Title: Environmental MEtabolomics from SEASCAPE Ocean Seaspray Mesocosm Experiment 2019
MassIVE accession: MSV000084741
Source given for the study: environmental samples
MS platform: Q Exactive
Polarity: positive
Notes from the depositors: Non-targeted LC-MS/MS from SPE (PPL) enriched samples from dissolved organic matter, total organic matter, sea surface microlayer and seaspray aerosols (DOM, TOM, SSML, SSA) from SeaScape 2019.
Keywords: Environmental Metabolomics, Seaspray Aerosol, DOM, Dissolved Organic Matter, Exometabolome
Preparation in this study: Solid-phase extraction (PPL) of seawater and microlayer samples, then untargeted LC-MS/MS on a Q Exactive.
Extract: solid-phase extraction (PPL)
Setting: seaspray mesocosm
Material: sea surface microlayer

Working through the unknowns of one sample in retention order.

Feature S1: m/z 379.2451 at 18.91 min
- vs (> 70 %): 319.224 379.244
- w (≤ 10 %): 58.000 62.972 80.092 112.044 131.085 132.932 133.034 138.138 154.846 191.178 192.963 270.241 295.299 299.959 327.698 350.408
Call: Tentative composition C20H36NaO5+. Estimated probability 0.81.
Annotated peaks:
131.085: C10H11+
191.178: C14H23+ (C6H13NaO5 lost)
319.224: C18H32NaO3+ (C2H4O2 lost)
379.244: precursor

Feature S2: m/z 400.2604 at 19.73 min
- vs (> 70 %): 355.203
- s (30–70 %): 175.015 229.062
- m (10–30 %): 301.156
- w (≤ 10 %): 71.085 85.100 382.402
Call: Tentative formulas, best first: C21H39NO4P+ (score 0.74, explains 59%). If C21H39NO4P+: fragment formulas: 355.203 C19H32O4P+, 301.156 C15H26O4P+, 229.062 C10H14O4P+, 175.015 C6H8O4P+, 85.100 C6H13+, 71.085 C5H11+. Precursor loses C2H7N to 355.203.

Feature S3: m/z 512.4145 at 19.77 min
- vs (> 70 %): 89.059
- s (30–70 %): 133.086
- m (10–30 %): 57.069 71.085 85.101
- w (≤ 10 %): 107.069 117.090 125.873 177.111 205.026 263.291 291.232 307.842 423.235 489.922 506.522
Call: [M+NH4]+ of C26H54O8; a weak lead is Dodecylheptaglycol, CCCCCCCCCCCCOCCOCCOCCOCCOCCOCCOCCO or something close to it. Likely class: Organooxygen compounds. A better scan would help confirm this. Estimated probability 0.58.
Chance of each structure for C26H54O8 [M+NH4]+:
Dodecylheptaglycol, CCCCCCCCCCCCOCCOCCOCCOCCOCCOCCOCCO, p=0.58
none of these, p=0.42
Annotated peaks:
57.069: C4H9+
71.085: C5H11+
85.101: C6H13+
89.059: C4H9O2+
107.069: C4H11O3+
133.086: C6H13O3+

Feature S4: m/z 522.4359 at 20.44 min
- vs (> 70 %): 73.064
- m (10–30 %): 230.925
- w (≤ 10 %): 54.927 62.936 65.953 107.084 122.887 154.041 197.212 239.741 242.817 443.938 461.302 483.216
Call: Tentative composition C28H60NO7+. This ion alone may not settle the call. Estimated probability 0.76.
Annotated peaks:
73.064: C4H9O+
107.084: C8H11+
